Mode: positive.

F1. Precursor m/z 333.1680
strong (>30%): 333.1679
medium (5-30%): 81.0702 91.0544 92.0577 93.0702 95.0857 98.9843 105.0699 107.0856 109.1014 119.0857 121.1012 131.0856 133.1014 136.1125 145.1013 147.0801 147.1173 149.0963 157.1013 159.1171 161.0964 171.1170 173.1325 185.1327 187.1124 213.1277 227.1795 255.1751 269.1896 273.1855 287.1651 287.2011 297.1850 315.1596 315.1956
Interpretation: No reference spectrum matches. No formula scored well. Fragments with one fitting formula: 157.1013 C12H13+, 145.1013 C11H13+, 119.0857 C9H11+, 95.0857 C7H11+, 91.0544 C7H7+. Commonly read as 91.0544 (benzyl or tropylium), though other structures fit. RT = 559 s

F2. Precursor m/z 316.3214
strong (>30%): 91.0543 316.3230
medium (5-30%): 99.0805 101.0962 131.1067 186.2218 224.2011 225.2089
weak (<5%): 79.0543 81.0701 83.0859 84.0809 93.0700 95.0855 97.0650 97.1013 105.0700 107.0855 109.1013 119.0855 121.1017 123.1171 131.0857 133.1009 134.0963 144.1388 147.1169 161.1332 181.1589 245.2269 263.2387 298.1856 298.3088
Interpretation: Ion formula probably C19H42NO2+. RT = 563 s

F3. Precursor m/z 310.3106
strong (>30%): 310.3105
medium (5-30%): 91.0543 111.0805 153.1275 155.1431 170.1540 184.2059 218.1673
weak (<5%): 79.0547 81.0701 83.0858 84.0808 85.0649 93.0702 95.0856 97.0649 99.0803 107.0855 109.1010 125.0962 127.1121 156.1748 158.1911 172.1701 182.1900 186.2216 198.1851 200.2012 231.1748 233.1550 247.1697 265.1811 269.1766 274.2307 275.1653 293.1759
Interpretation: Fragment formulas: 153.1275 C10H17O+, 111.0805 C7H11O+, 91.0543 C7H7+. Ion formula probably C20H40NO+. RT = 566 s

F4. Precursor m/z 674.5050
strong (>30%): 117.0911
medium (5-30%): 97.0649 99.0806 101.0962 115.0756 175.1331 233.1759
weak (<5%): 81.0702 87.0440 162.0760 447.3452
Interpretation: Likely PPG (11), CC(O)COC(C)COC(C)COC(C)COC(C)COC(C)COC(C)COC(C)COC(C)COC(C)COC(C)CO (C33H68O12, [M+NH4]+). Class: Organooxygen compounds. RT = 572 s.
Structure candidates for C33H68O12 [M+NH4]+, most likely first: PPG (11), CC(O)COC(C)COC(C)COC(C)COC(C)COC(C)COC(C)COC(C)COC(C)COC(C)COC(C)CO (71%); other (29%)

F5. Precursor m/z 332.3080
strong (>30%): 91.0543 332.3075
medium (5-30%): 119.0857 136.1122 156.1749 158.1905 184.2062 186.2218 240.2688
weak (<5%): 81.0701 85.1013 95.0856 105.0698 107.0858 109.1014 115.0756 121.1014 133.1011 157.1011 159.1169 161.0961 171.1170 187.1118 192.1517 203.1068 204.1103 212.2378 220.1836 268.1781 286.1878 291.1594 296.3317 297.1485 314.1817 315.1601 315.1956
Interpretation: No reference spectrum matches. No formula scored well. Fragments with one fitting formula: 158.1905 C10H24N+, 156.1749 C10H22N+, 136.1122 C9H14N+, 119.0857 C9H11+, 91.0543 C7H7+. Commonly read as 91.0543 (benzyl or tropylium), though other structures fit. RT = 572 s

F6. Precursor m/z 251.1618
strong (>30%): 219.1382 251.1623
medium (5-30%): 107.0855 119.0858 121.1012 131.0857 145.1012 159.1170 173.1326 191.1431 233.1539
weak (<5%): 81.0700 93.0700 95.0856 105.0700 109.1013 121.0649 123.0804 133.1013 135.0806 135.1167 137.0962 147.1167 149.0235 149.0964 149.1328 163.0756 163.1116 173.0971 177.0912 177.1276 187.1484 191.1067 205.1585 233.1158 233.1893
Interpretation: C13H24NaO3+; most likely C13H24O3 as [M+Na]+. No structure assigned. This ion alone may not settle the call. RT = 576 s

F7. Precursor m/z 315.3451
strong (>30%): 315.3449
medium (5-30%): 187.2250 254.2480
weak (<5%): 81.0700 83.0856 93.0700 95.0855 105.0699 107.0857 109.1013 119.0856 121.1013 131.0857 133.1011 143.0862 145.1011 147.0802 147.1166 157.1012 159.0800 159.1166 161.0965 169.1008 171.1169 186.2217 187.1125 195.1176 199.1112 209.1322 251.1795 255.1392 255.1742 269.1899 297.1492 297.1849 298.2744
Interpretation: Ion formula probably C20H44NO+. What was isolated is the M+1 isotope of that ion. RT = 578 s

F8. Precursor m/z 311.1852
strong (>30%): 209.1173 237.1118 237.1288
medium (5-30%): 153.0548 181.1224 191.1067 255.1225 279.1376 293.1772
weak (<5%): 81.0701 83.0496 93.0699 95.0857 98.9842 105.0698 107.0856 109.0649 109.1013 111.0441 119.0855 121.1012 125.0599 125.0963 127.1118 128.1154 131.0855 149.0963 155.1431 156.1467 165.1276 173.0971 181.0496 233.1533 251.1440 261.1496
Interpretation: C17H27O5+; most likely C17H26O5 as [M+H]+. No structure assigned. RT = 579 s

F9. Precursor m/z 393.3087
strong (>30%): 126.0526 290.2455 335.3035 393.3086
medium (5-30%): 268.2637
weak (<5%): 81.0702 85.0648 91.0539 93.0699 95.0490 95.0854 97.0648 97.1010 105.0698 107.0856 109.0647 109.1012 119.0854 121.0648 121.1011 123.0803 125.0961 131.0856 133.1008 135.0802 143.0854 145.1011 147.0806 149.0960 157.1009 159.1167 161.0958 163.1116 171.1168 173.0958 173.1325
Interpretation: Fragment formulas: 335.3035 C19H40N2NaO+, 290.2455 C17H33NNaO+, 268.2637 C17H34NO+, 126.0526 C4H9NNaO2+. Tentatively Myristamidopropyl betaine, CCCCCCCCCCCCCC(=O)NCCC[N+](C)(C)CC(=O)[O-] or a related isomer (C21H42N2O3, [M+Na]+). Class: Carboxylic acids and derivatives. RT = 580 s.
Structure candidates for C21H42N2O3 [M+Na]+, most likely first: Myristamidopropyl betaine, CCCCCCCCCCCCCC(=O)NCCC[N+](C)(C)CC(=O)[O-] (66%); other (34%)

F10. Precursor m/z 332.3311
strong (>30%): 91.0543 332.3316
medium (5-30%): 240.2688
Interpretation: Fragment formulas: 240.2688 C16H34N+, 91.0543 C7H7+. [M]+ of C23H42N: Benzyl-dimethyl-tetradecylammonium, CCCCCCCCCCCCCC[N+](C)(C)Cc1ccccc1, or an isomer much like it. Class: Benzene and substituted derivatives. RT = 583 s.
Structure candidates for C23H42N [M]+, most likely first: Benzyl-dimethyl-tetradecylammonium, CCCCCCCCCCCCCC[N+](C)(C)Cc1ccccc1 (97%); other (3%)

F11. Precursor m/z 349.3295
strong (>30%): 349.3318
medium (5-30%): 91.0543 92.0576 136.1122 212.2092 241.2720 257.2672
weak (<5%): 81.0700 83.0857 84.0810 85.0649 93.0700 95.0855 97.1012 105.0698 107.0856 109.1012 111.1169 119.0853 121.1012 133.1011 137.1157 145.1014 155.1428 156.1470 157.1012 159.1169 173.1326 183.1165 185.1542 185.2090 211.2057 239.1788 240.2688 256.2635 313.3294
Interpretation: Ion formula C23H42NO+; adduct and structure open. Class: Benzene and substituted derivatives. What was isolated is the M+1 isotope of that ion. RT = 586 s

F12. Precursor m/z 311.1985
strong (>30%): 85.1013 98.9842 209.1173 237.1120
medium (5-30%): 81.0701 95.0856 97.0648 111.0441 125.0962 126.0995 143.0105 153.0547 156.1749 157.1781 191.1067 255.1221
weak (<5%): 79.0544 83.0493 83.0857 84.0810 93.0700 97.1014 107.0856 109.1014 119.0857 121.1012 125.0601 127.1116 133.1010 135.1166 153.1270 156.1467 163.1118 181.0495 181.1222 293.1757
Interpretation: Ion formula probably C14H32O5P+. A better scan would help confirm this. Some main peaks are unassigned, so the spectrum may be mixed. RT = 588 s

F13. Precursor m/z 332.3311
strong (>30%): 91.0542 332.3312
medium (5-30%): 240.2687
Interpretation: Peaks explained: 240.2687 C16H34N+, 91.0542 C7H7+. [M]+ of C23H42N: Benzyl-dimethyl-tetradecylammonium, CCCCCCCCCCCCCC[N+](C)(C)Cc1ccccc1, or an isomer much like it. Class: Benzene and substituted derivatives. RT = 589 s.
Structure candidates for C23H42N [M]+, most likely first: Benzyl-dimethyl-tetradecylammonium, CCCCCCCCCCCCCC[N+](C)(C)Cc1ccccc1 (97%); other (3%)

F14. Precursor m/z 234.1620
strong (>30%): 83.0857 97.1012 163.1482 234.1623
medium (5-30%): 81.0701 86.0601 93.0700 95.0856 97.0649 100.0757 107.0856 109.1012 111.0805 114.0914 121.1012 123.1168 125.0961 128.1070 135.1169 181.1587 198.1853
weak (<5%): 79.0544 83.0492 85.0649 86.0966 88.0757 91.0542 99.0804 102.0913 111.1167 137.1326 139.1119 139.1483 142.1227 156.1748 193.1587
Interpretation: Ion formula probably C12H25ClNO+. RT = 590 s

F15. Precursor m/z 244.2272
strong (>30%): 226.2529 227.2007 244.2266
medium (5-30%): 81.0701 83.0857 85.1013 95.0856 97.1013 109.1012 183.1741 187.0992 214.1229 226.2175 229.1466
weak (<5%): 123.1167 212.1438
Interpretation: Fragments: 227.2007 C14H27O2+, 95.0856 C7H11+. Tentatively N-(3-hydroxypropyl)undecanamide, CCCCCCCCCCC(=O)NCCCO or a related isomer (C14H29NO2, [M+H]+). Class: Organonitrogen compounds. RT = 590 s.
Structure candidates for C14H29NO2 [M+H]+, most likely first: N-lauroylethanolamine, CCCCCCCCCCCC(=O)NCCO (30%); N-(3-hydroxypropyl)undecanamide, CCCCCCCCCCC(=O)NCCCO (11%); 2-aminoethyl dodecanoate, CCCCCCCCCCCC(=O)OCCN (5%); other (54%)

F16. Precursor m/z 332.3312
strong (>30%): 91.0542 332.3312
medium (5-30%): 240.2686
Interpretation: [M]+ of C23H42N: Benzyl-dimethyl-tetradecylammonium, CCCCCCCCCCCCCC[N+](C)(C)Cc1ccccc1, or an isomer much like it. Class: Benzene and substituted derivatives. RT = 595 s.
Structure candidates for C23H42N [M]+, most likely first: Benzyl-dimethyl-tetradecylammonium, CCCCCCCCCCCCCC[N+](C)(C)Cc1ccccc1 (97%); other (3%)

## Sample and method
Source given for the study: environmental samples
Instrument: Q Exactive
Study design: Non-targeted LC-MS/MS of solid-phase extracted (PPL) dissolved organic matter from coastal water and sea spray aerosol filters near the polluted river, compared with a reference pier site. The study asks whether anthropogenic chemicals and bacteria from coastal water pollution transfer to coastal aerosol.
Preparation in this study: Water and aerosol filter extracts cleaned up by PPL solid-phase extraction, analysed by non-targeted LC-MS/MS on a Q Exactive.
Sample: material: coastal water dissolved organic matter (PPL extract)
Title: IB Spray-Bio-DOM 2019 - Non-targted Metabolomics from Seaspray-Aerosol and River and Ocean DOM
